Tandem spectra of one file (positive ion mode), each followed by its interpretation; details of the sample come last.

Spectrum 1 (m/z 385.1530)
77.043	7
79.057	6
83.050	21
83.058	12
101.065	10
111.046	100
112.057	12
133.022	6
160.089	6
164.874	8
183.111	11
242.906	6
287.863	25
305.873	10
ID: Low-mass fragments fit 83.050 C5H7O+. Eluted at 8.7 min.

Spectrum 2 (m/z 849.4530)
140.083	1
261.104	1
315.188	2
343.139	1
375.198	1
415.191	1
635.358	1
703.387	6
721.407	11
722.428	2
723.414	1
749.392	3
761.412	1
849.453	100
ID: Low-mass fragments fit 140.083 C6H10N3O+. Eluted at 9.2 min.

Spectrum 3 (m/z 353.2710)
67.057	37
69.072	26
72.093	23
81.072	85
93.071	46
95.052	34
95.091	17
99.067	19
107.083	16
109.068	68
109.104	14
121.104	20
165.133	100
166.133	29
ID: Ion formula C21H37O4+; adduct and structure open. Some main peaks are unassigned, so the spectrum may be mixed. Eluted at 9.4 min.

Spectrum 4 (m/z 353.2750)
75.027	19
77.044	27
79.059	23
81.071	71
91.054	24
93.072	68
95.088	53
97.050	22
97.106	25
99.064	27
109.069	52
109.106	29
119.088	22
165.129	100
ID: Low-mass fragments fit 91.054 C7H7+, 81.071 C6H9+. Commonly read as 91.054 (benzyl or tropylium), though other structures fit. Eluted at 9.5 min.

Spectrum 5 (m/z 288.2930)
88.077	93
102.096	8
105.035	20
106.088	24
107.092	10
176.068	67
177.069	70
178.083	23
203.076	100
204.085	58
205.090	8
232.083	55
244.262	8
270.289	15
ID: No confident match or formula. Eluted at 9.7 min.

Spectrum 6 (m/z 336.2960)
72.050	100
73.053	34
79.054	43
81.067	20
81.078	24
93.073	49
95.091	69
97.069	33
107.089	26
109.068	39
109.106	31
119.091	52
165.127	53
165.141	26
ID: Low-mass fragments fit 79.054 C6H7+. Eluted at 9.8 min.

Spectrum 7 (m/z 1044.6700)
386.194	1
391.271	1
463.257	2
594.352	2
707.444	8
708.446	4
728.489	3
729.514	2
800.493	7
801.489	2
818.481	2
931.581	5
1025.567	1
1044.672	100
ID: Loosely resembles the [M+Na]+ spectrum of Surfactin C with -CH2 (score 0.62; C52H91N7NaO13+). Eluted at 10.2 min.

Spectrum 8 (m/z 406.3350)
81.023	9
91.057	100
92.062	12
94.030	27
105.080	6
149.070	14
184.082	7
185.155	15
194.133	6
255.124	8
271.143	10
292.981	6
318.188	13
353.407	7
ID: Tentative composition C25H44NO3+. Some main peaks are unassigned, so the spectrum may be mixed. Eluted at 10.3 min.

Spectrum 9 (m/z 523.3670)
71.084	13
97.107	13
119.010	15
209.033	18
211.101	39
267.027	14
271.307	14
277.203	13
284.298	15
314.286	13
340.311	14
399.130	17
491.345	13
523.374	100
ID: Unassigned. Eluted at 11.2 min.

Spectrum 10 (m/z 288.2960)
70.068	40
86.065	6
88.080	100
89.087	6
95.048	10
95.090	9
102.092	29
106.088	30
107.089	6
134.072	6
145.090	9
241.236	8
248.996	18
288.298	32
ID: Unknown. Eluted at 11.3 min.

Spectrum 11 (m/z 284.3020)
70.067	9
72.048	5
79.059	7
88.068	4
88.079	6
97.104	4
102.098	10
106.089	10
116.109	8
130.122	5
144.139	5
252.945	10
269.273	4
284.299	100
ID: No annotation. Eluted at 11.6 min.

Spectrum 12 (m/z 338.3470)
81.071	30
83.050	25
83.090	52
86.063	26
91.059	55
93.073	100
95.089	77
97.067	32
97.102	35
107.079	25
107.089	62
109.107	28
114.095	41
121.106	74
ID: Low-mass fragments fit 97.102 C7H13+, 83.050 C5H7O+, 81.071 C6H9+. Eluted at 11.6 min.

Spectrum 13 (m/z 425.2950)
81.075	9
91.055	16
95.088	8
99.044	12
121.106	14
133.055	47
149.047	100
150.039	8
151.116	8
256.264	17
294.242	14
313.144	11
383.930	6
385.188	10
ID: Low-mass fragments fit 149.047 C6H5N4O+, 91.055 C7H7+. Commonly read as 91.055 (benzyl or tropylium), though other structures fit. Eluted at 11.8 min.

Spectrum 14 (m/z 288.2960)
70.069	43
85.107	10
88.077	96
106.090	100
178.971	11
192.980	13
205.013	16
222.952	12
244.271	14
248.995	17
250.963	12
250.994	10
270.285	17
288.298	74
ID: Mass differences fit H2O to 270.285. Low-mass fragments fit 88.077 C4H10NO+. Eluted at 12.3 min.

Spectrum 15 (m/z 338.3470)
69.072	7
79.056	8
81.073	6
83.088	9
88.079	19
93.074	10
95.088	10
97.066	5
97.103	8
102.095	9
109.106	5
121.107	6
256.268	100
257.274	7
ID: Low-mass fragments fit 97.066 C6H9O+, 79.056 C6H7+. Eluted at 12.6 min.

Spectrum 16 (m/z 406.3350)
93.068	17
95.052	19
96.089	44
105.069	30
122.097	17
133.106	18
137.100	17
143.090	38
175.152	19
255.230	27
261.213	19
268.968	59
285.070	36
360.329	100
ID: Mass differences fit CH2O2 to 360.329. Fragment formulas: 360.329 C24H42NO+, 122.097 C8H12N+. Ion formula C25H44NO3+; adduct and structure open. Some main peaks are unassigned, so the spectrum may be mixed. Eluted at 12.6 min.

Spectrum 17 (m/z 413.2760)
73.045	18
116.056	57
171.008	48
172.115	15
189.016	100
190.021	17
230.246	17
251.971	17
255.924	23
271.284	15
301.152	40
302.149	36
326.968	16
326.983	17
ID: No annotation. Eluted at 12.8 min.

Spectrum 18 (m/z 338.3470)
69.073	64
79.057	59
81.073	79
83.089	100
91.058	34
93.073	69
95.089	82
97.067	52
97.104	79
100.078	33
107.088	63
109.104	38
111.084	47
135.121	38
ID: Not annotated. Eluted at 13.2 min.

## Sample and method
Source: Bacillus velezensis and Rhizoctonia solani
MS platform: Xevo G2 Q-Tof
Preparation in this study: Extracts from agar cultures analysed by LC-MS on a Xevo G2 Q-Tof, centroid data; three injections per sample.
Treatment: co-culture with R. solani
Setting: co-culture zone, pathogen side
Study: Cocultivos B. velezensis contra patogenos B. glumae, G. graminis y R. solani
Keywords: coculture
MassIVE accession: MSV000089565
